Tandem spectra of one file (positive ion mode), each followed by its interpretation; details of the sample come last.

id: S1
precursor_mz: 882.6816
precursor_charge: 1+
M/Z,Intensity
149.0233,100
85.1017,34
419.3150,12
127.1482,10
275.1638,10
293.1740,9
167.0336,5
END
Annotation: Ion C54H92NO8+, likely [2M+NH4]+ of C27H44O4; structure open. Another ion of the same compound would help confirm this. Confidence 0.78. tR 8.4 min.
Peak formulas, by exact mass: 85.1017 C6H13+; 127.1482 C9H19+; 149.0233 C8H5O3+; 167.0336 C8H7O4+; 275.1638 C17H23O3+; 293.1740 C17H25O4+; 419.3150 C26H43O4+

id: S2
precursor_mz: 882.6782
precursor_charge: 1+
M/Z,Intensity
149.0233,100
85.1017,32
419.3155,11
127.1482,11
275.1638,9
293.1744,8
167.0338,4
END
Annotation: Best ion formula, uncertain: C54H92NO8+. Another ion of the same compound would help confirm this. Confidence 0.72. tR 8.4 min.
Peak formulas, by exact mass: 85.1017 C6H13+; 127.1482 C9H19+; 149.0233 C8H5O3+; 167.0338 C8H7O4+; 275.1638 C17H23O3+; 293.1744 C17H25O4+; 419.3155 C26H43O4+

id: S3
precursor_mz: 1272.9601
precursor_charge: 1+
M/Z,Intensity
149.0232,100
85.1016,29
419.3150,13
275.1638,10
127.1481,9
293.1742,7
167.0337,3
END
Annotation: Low-mass fragments fit 127.1481 C9H19+, 85.1016 C6H13+. tR 8.4 min.

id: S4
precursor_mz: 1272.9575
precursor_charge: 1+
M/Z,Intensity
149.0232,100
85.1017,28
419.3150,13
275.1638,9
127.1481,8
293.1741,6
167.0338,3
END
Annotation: Low-mass fragments fit 127.1481 C9H19+, 85.1017 C6H13+. tR 8.4 min.

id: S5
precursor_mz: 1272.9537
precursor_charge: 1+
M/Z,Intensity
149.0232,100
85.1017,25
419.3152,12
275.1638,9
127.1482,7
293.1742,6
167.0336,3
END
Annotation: Low-mass fragments fit 127.1482 C9H19+, 85.1017 C6H13+. tR 8.4 min.

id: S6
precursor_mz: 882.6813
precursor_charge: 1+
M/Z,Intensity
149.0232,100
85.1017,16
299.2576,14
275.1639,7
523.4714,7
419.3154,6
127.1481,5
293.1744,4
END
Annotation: Ion C54H92NO8+, likely [2M+NH4]+ of C27H44O4; structure open. Another ion of the same compound would help confirm this. Confidence 0.83. tR 8.6 min.
Peak formulas, by exact mass: 85.1017 C6H13+; 127.1481 C9H19+; 149.0232 C8H5O3+; 275.1639 C17H23O3+; 299.2576 C18H35O3+; 419.3154 C26H43O4+; 523.4714 C33H63O4+

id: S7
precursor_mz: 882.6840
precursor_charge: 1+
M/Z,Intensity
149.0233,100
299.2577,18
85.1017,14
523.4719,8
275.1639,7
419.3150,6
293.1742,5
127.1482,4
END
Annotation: Best ion formula, uncertain: C54H92NO8+. Another ion of the same compound would help confirm this. Confidence 0.74. tR 8.6 min.
Peak formulas, by exact mass: 85.1017 C6H13+; 149.0233 C8H5O3+; 275.1639 C17H23O3+; 293.1742 C17H25O4+; 299.2577 C18H35O3+; 419.3150 C26H43O4+; 523.4719 C33H63O4+

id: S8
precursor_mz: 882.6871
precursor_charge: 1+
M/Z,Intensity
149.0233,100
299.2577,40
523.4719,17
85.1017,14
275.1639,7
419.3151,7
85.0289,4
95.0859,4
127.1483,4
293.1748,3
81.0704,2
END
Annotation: Best ion formula, uncertain: C54H92NO8+. Another ion of the same compound would help confirm this. Confidence 0.62. tR 8.6 min.
Peak formulas, by exact mass: 85.0289 C4H5O2+; 85.1017 C6H13+; 149.0233 C8H5O3+; 275.1639 C17H23O3+; 299.2577 C18H35O3+; 419.3151 C26H43O4+; 523.4719 C33H63O4+

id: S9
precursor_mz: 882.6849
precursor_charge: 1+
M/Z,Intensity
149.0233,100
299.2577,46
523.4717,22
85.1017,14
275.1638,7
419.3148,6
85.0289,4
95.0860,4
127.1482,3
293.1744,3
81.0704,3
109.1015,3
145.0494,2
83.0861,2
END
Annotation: Best ion formula, uncertain: C54H92NO8+. Another ion of the same compound would help confirm this. Confidence 0.60. tR 8.6 min.
Peak formulas, by exact mass: 85.0289 C4H5O2+; 85.1017 C6H13+; 149.0233 C8H5O3+; 275.1638 C17H23O3+; 299.2577 C18H35O3+; 419.3148 C26H43O4+; 523.4717 C33H63O4+

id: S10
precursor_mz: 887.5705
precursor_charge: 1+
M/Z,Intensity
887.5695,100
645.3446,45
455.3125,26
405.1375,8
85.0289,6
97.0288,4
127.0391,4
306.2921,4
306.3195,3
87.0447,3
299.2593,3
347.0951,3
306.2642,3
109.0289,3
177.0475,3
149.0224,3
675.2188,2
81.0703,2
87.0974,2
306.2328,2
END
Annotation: Low-mass fragments fit 127.0391 C6H7O3+, 109.0289 C6H5O2+, 97.0288 C5H5O2+, 87.0447 C4H7O2+, 85.0289 C4H5O2+, 81.0703 C6H9+. tR 8.6 min.

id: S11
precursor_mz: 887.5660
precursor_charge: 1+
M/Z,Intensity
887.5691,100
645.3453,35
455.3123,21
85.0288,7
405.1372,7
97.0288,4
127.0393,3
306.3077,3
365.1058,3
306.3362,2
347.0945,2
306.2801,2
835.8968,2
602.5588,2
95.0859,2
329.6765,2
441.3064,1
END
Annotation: Low-mass fragments fit 127.0393 C6H7O3+, 97.0288 C5H5O2+, 85.0288 C4H5O2+. tR 8.7 min.

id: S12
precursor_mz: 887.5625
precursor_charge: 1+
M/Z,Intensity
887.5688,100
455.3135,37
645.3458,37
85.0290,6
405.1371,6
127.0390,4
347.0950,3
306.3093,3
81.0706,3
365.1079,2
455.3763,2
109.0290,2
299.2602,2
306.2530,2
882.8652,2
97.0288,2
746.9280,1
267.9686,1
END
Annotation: Low-mass fragments fit 109.0290 C6H5O2+, 85.0290 C4H5O2+, 81.0706 C6H9+. tR 8.7 min.

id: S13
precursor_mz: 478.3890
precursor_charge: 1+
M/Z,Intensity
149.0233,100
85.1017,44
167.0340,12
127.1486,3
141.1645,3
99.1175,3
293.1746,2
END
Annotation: Ion C29H52NO4+, likely [M+NH4]+ of C29H48O4; structure open. Confidence 0.75. tR 8.7 min.
Peak formulas, by exact mass: 85.1017 C6H13+; 149.0233 C8H5O3+; 167.0340 C8H7O4+

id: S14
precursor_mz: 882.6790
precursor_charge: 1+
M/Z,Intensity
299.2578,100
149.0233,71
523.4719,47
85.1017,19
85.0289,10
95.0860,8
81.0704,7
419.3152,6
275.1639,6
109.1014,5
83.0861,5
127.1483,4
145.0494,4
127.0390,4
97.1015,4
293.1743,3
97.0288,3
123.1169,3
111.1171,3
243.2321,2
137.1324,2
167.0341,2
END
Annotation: Best ion formula, uncertain: C54H92NO8+. Another ion of the same compound would help confirm this. Confidence 0.62. tR 8.7 min.
Peak formulas, by exact mass: 81.0704 C6H9+; 83.0861 C6H11+; 85.0289 C4H5O2+; 85.1017 C6H13+; 95.0860 C7H11+; 109.1014 C8H13+; 127.1483 C9H19+; 145.0494 C6H9O4+; 149.0233 C8H5O3+; 275.1639 C17H23O3+; 299.2578 C18H35O3+; 419.3152 C26H43O4+; 523.4719 C33H63O4+

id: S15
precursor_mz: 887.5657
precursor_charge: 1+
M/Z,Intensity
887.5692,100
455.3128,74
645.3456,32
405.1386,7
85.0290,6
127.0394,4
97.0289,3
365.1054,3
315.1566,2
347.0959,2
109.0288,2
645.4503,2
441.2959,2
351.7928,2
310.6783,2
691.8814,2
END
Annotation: Low-mass fragments fit 127.0394 C6H7O3+, 85.0290 C4H5O2+. tR 8.8 min.

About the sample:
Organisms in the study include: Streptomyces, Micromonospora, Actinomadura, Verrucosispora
Instrument: Q Exactive
Study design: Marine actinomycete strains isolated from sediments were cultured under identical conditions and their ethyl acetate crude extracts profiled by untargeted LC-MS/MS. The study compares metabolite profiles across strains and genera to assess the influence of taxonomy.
Sample: medium: medium A1; time: 7 days; material: bacterial culture crude extract; strain: PTE-083; method: Q Exactive, C18, positive mode; extract: ethyl acetate
Data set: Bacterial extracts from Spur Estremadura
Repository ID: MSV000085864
